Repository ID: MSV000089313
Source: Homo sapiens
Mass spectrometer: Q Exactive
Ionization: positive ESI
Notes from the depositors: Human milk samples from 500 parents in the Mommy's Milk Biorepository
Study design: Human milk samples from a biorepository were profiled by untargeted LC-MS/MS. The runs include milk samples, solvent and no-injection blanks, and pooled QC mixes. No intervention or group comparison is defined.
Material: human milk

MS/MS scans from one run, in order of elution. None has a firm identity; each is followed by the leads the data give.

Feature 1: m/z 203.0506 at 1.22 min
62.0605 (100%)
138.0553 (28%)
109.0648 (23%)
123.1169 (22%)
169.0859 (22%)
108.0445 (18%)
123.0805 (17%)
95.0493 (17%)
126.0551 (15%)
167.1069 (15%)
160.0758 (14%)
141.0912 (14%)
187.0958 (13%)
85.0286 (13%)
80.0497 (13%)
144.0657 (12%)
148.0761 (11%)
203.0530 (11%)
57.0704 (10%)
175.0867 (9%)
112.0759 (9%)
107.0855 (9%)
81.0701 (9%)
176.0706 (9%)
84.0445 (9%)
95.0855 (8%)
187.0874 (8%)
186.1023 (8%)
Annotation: Small ions: 144.0657 C6H10NO3+, 138.0553 C7H8NO2+, 126.0551 C6H8NO2+, 112.0759 C6H10NO+, 108.0445 C6H6NO+, 95.0493 C6H7O+, 85.0286 C4H5O2+, 84.0445 C4H6NO+, 81.0701 C6H9+, 80.0497 C5H6N+, 62.0605 C2H8NO+, 57.0704 C4H9+. Formula: undetermined. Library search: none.

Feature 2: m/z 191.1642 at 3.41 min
59.0497 (100%) [C3H7O+ (C7H16O2 lost)]
73.0287 (30%) [C3H5O2+ (C7H18O lost)]
57.0704 (24%) [C4H9+ (C6H14O3 lost)]
128.0192 (10%)
91.8900 (6%)
122.0600 (5%)
96.0445 (5%)
108.0445 (4%)
91.8932 (4%)
174.1129 (3%)
Annotation: Likely formula C10H22O3 ([M+H]+, ion C10H23O3+). A better scan would help confirm this.
Ranked candidates for C10H22O3 [M+H]+: 1-(1-butoxypropan-2-yloxy)propan-2-ol, CCCCOCC(C)OCC(C)O 19% | 3-(3-butoxypropoxy)propan-1-ol, CCCCOCCCOCCCO (in silico) 4% | 2-(2-butoxypropoxy)propan-1-ol, CCCCOC(C)COC(C)CO 4% | other 73%

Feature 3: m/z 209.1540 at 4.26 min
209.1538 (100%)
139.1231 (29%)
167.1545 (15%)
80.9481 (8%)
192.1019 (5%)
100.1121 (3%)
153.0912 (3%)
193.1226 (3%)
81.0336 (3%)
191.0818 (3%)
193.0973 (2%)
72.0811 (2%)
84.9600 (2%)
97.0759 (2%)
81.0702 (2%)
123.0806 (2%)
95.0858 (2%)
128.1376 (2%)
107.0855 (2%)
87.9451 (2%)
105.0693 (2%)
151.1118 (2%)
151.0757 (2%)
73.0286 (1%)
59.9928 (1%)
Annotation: Best ion formula, uncertain: C13H21O2+. A better scan would help confirm this.

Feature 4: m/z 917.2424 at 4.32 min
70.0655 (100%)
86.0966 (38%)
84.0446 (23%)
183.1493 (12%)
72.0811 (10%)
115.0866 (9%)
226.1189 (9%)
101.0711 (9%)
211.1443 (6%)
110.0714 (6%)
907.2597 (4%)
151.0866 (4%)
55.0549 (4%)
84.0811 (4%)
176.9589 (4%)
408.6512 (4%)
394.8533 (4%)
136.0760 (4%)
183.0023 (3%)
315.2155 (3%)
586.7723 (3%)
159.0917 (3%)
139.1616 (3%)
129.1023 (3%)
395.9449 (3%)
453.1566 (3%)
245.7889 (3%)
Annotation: Small ions: 115.0866 C5H11N2O+, 110.0714 C5H8N3+, 101.0711 C4H9N2O+, 86.0966 C5H12N+, 84.0446 C4H6NO+, 72.0811 C4H10N+, 70.0655 C4H8N+. Commonly read as 86.0966 (leucine or isoleucine immonium), 84.0446 (glutamate or glutamine fragment), 70.0655 (proline immonium), though other structures fit. Formula: undetermined. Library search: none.

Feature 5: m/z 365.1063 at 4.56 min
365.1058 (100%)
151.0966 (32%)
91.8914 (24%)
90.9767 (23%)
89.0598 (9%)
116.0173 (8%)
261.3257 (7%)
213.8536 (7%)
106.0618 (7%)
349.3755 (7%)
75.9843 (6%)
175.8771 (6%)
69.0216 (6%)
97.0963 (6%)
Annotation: Small ions: 151.0966 C6H15O4+, 89.0598 C4H9O2+. Commonly read as 89.0598 (polyethylene glycol unit), though other structures fit. Formula: undetermined. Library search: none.

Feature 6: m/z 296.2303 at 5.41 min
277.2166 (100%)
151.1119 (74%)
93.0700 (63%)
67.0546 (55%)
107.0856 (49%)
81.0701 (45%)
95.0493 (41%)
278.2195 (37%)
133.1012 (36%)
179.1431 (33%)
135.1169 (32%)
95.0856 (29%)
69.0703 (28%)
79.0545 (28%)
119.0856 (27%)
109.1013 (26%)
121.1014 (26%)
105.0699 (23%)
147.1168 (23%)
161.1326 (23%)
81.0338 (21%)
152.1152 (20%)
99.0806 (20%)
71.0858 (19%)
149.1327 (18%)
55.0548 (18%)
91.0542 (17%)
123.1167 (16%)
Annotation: Tentatively the lipid FA 18:3;O (C18H30O3, [M+H]+). The selected precursor is its M+1 isotope peak.

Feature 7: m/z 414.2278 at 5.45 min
119.0856 (100%) [C9H11+]
135.0805 (14%) [C9H11O+]
120.0890 (11%)
107.0855 (7%) [C8H11+]
129.0545 (4%) [C6H9O3+]
74.0967 (4%)
133.0647 (3%)
Annotation: Likely formula C24H28O5 ([M+NH4]+, ion C24H32NO5+).

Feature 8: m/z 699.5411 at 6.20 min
184.0736 (100%)
146.9820 (31%) [C2H5NaO4P+]
86.0966 (28%) [C5H12N+]
91.8917 (17%)
337.2737 (11%) [C21H37O3+]
290.9070 (9%)
595.9855 (9%)
184.8895 (9%)
569.4131 (8%)
180.1691 (8%)
488.3433 (8%)
308.1544 (8%)
54.8974 (6%)
Annotation: Best ion formula, uncertain: C37H77N2NaO6P+. This ion alone may not settle the call.
